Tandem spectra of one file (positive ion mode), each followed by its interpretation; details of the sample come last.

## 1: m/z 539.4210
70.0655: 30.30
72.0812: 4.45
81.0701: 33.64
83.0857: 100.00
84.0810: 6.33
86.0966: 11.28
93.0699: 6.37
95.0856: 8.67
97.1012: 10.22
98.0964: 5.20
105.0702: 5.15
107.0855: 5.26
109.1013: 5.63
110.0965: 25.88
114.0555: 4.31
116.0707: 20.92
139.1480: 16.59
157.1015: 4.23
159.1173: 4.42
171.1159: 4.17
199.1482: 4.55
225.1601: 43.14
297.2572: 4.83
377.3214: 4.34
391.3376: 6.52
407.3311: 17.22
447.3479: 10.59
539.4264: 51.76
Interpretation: Tentative formulas, best first: C34H55N2O3+, score 0.71. If C34H55N2O3+: fragments: 407.3311 C29H43O+, 391.3376 C29H43+, 377.3214 C28H41+, 297.2572 C22H33+, 225.1601 C12H21N2O2+, 199.1482 C15H19+, 159.1173 C12H15+, 157.1015 C12H13+, 139.1480 C10H19+, 116.0707 C5H10NO2+, 114.0555 C5H8NO2+, 110.0965 C7H12N+, 109.1013 C8H13+, 107.0855 C8H11+, 105.0702 C8H9+, 98.0964 C6H12N+, 97.1012 C7H13+, 95.0856 C7H11+, 93.0699 C7H9+, 86.0966 C5H12N+, 84.0810 C5H10N+, 83.0857 C6H11+, 81.0701 C6H9+, 72.0812 C4H10N+, 70.0655 C4H8N+. It comes off at 11.5 min.

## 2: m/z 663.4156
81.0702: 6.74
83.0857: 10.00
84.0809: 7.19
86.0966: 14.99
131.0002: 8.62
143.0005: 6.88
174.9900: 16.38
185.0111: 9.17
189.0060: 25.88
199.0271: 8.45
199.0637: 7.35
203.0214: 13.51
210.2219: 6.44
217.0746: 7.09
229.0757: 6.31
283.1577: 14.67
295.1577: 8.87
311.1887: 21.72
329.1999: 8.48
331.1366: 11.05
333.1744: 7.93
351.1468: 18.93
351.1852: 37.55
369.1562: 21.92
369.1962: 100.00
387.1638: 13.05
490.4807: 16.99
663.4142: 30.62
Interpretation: Small ions: 86.0966 C5H12N+, 84.0809 C5H10N+, 83.0857 C6H11+, 81.0702 C6H9+. It comes off at 11.7 min.

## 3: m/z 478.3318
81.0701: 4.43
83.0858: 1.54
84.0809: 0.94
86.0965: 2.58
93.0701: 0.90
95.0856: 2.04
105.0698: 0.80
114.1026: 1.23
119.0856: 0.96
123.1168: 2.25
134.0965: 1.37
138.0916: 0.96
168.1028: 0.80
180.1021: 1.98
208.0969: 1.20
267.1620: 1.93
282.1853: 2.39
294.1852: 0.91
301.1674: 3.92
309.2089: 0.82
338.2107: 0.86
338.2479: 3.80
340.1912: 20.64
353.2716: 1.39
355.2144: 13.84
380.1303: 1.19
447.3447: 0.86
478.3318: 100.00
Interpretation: Tentative formulas, best first: C31H44NO3+, score 0.78. Top candidate: [M+H]+ of C31H43NO3. If C31H44NO3+: fragments: 340.1912 C21H26NO3+, 338.2479 C23H32NO+, 338.2107 C22H28NO2+, 294.1852 C20H24NO+, 282.1853 C19H24NO+, 208.0969 C11H14NO3+, 180.1021 C10H14NO2+, 138.0916 C8H12NO+, 134.0965 C9H12N+, 123.1168 C9H15+, 119.0856 C9H11+, 95.0856 C7H11+, 93.0701 C7H9+, 86.0965 C5H12N+, 84.0809 C5H10N+, 83.0858 C6H11+, 81.0701 C6H9+. It comes off at 11.6 min.

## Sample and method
Species: Ampelomyces
Acquired on: Q Exactive
Study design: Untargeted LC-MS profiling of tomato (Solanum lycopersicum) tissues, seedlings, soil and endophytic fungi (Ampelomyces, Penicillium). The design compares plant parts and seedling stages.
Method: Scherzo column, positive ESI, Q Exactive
Extract: methanol-water (1:1)
Time: 24 h
Material: fungal Mycelia
Data set: Tomato Endophyte Positive Mode
Repository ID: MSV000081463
